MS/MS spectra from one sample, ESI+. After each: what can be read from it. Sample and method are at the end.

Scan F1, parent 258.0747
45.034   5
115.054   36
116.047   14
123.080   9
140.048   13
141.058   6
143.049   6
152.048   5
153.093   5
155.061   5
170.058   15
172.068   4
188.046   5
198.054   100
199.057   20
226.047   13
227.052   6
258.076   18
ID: Likely formula C14H11NO4 ([M+H]+, ion C14H12NO4+). This scan alone may not settle the call. (p = 0.83). RT = 11.9 min.
Peak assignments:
258.076 C14H12NO4+ precursor
198.054 C12H8NO2+ (loss of C2H4O2)
143.049 C10H7O+ (loss of C4H5NO3)
140.048 C10H6N+ (loss of C4H6O4)
115.054 C9H7+ (loss of C5H5NO4)
45.034 C2H5O+

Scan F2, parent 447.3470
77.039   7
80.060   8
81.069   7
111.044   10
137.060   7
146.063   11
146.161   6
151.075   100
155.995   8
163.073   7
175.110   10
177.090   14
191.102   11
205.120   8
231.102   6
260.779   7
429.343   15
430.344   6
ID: Ion formula probably C28H47O4+. This scan alone may not settle the call. (p = 0.89). RT = 11.3 min.
Ranked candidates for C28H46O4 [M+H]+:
13'-Carboxy-gamma-tocopherol, Cc1c(O)cc2c(c1C)OC(C)(CCCC(C)CCCC(C)CCCC(C)C(=O)O)CC2 15%
other 85%
Peak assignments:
177.090 C11H13O2+
151.075 C9H11O2+
137.060 C8H9O2+
111.044 C6H7O2+
81.069 C6H9+
77.039 C6H5+

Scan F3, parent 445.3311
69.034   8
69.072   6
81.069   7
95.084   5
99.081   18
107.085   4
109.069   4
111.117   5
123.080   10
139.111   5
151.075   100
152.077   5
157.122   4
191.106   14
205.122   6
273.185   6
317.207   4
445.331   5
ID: Ion formula probably C28H45O4+. (p = 0.67). RT = 11.5 min.
Peak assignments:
445.331 C28H45O4+ precursor
205.122 C13H17O2+
191.106 C12H15O2+
151.075 C9H11O2+
139.111 C9H15O+
123.080 C8H11O+
111.117 C8H15+
99.081 C6H11O+
81.069 C6H9+
69.034 C4H5O+

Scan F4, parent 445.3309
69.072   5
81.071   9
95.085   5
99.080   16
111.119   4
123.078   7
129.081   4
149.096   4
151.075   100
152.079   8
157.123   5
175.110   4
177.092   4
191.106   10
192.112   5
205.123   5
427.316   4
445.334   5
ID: The ion is C28H45O4+. This scan alone may not settle the call. (p = 0.94). RT = 11.4 min.
Peak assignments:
445.334 C28H45O4+ precursor
191.106 C12H15O2+
157.123 C9H17O2+
151.075 C9H11O2+
99.080 C6H11O+
95.085 C7H11+

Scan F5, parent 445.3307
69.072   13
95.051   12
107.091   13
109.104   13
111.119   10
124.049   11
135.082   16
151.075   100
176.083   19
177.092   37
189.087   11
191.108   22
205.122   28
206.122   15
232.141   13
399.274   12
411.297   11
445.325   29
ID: The ion is C28H45O4+. This scan alone may not settle the call. RT = 11.9 min

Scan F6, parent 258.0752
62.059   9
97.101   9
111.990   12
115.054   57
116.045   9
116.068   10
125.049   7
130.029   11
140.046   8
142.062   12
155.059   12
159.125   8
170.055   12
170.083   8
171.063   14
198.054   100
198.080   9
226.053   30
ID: Likely formula C14H11NO4 ([M+H]+, ion C14H12NO4+). This scan alone may not settle the call. (p = 0.83). RT = 11.9 min.
Peak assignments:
198.054 C12H8NO2+ (loss of C2H4O2)
115.054 C9H7+ (loss of C5H5NO4)

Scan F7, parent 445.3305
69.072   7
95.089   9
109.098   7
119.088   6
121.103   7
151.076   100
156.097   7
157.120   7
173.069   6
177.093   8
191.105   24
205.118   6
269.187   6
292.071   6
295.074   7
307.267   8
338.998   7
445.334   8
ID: Ion formula probably C28H45O4+. Class: Prenol lipids. (p = 0.61). RT = 11.7 min.
Peak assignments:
445.334 C28H45O4+ precursor
151.076 C9H11O2+

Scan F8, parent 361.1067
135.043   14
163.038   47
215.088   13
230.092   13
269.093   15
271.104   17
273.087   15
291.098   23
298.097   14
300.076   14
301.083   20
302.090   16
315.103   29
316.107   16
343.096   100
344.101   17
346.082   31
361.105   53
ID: The ion is C22H17O5+. This scan alone may not settle the call. RT = 12.0 min

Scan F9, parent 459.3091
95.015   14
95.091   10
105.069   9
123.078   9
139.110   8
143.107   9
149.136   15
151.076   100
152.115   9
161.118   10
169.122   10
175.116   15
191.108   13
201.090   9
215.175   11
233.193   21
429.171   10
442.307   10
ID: Ion formula probably C28H43O5+. RT = 11.3 min

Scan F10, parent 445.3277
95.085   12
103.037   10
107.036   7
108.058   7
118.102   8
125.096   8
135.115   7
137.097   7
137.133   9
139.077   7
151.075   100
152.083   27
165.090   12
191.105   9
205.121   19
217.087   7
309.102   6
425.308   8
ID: Ion formula probably C28H45O4+. This scan alone may not settle the call. (p = 0.80). RT = 11.2 min.
Peak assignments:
205.121 C13H17O2+
191.105 C12H15O2+
165.090 C10H13O2+
152.083 C9H12O2+•
151.075 C9H11O2+
137.133 C10H17+
135.115 C10H15+
125.096 C8H13O+
95.085 C7H11+

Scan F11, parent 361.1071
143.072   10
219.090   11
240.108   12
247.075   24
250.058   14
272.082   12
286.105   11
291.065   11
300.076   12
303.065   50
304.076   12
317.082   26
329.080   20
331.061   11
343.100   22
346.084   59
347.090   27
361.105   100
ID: The ion is C22H17O5+. This scan alone may not settle the call. RT = 11.3 min

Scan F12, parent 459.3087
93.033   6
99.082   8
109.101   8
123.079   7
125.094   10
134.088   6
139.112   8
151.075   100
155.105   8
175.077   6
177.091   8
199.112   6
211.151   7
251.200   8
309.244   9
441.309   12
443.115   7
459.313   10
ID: Ion formula probably C28H43O5+. (p = 0.85). RT = 11.9 min.
Peak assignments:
459.313 C28H43O5+ precursor
251.200 C16H27O2+
199.112 C14H15O+
177.091 C11H13O2+
151.075 C9H11O2+
139.112 C9H15O+
123.079 C8H11O+
109.101 C8H13+
93.033 C6H5O+

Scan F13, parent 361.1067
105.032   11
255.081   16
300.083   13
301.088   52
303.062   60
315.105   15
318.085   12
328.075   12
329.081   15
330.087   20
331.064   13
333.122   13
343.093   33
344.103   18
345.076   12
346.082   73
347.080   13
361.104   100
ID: The ion is C22H17O5+. This scan alone may not settle the call. RT = 11.3 min

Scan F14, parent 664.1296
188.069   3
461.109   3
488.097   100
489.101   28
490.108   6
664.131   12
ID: Ion formula probably C32H26NO15+. (p = 0.67). RT = 11.4 min.
Peak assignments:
664.131 C32H26NO15+ precursor
488.097 C26H18NO9+ (loss of C6H8O6)

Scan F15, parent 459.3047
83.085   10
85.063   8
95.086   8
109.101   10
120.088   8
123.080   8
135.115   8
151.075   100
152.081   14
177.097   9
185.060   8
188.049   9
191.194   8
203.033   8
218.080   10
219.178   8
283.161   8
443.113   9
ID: Small ions: 151.075 C9H11O2+, 109.101 C8H13+, 83.085 C6H11+. No confident formula. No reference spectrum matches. RT = 11.8 min

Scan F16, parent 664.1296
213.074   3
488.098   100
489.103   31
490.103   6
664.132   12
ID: Ion formula probably C32H26NO15+. RT = 11.5 min

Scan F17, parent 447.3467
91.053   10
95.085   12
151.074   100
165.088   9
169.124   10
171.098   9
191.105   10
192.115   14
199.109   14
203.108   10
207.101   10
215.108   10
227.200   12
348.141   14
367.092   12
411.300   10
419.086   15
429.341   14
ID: The ion is C28H47O4+. This scan alone may not settle the call. (p = 0.91). RT = 11.2 min.
Ranked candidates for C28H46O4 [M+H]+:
13'-Carboxy-gamma-tocopherol, Cc1c(O)cc2c(c1C)OC(C)(CCCC(C)CCCC(C)CCCC(C)C(=O)O)CC2 12%
other 88%
Peak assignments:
227.200 C14H27O2+
207.101 C12H15O3+
191.105 C12H15O2+
151.074 C9H11O2+
95.085 C7H11+
91.053 C7H7+

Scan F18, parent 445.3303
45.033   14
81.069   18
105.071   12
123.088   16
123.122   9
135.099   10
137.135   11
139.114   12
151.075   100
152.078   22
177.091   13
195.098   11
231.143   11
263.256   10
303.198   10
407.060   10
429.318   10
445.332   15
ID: Ion formula probably C28H45O4+. Class: Prenol lipids. (p = 0.81). RT = 11.7 min.
Peak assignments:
445.332 C28H45O4+ precursor
177.091 C11H13O2+
151.075 C9H11O2+
81.069 C6H9+
45.033 C2H5O+

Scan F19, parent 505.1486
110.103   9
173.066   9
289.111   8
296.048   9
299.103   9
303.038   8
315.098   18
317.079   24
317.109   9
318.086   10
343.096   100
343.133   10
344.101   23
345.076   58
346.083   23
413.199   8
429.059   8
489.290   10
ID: Likely metal adduct ion. (p = 0.50). RT = 11.4 min

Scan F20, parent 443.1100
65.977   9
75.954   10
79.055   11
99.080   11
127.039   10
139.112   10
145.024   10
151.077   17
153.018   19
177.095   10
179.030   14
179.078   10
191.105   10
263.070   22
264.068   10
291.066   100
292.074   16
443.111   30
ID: Small ions: 139.112 C9H15O+, 79.055 C6H7+. No confident formula. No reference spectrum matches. RT = 11.8 min

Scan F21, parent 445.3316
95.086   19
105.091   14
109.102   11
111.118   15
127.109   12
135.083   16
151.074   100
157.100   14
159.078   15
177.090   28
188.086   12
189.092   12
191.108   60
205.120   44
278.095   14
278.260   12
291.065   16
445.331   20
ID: The ion is C28H45O4+. This scan alone may not settle the call. RT = 11.9 min

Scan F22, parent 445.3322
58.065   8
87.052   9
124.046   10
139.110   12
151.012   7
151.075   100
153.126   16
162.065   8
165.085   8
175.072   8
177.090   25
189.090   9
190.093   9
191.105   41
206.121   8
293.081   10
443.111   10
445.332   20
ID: Small ions: 162.065 C8H8N3O+, 151.075 C9H11O2+, 58.065 C3H8N+. No confident formula. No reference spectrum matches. RT = 11.9 min

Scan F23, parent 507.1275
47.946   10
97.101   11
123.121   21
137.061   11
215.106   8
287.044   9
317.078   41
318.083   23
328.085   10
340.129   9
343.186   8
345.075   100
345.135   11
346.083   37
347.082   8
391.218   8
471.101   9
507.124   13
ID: Precursor loses C6H10O5 to 345.075. Small ions: 97.101 C7H13+. No confident formula. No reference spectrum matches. RT = 11.4 min

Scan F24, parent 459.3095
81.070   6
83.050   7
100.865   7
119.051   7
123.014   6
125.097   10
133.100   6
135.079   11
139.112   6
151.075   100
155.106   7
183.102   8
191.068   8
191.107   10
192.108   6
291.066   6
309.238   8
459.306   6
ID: Ion formula probably C28H43O5+. (p = 0.83). RT = 11.8 min.
Peak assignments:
459.306 C28H43O5+ precursor
191.107 C12H15O2+
155.106 C9H15O2+
151.075 C9H11O2+
135.079 C9H11O+
133.100 C10H13+
83.050 C5H7O+
81.070 C6H9+

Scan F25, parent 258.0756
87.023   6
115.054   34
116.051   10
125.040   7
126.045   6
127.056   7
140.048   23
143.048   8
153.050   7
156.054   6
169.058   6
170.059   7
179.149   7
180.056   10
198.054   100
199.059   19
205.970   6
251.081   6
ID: Likely formula C14H11NO4 ([M+H]+, ion C14H12NO4+). This scan alone may not settle the call. (p = 0.82). RT = 11.9 min.
Peak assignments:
198.054 C12H8NO2+ (loss of C2H4O2)
180.056 C13H8O+•
170.059 C11H8NO+ (loss of C3H4O3)
143.048 C10H7O+ (loss of C4H5NO3)
140.048 C10H6N+ (loss of C4H6O4)
115.054 C9H7+ (loss of C5H5NO4)

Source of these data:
Source: Nepenthes x ventrata
Acquired on: Bruker Daltonics maXis series
Run details: extract: polar (methanol buffer); treatment: untreated (no prey); method: concentrated injection, positive mode; material: leaf blade; time: 72 h
Title: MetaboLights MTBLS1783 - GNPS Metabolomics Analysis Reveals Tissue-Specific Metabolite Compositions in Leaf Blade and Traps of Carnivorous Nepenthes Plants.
Keywords: GNPS Metabolomics MetaboLights
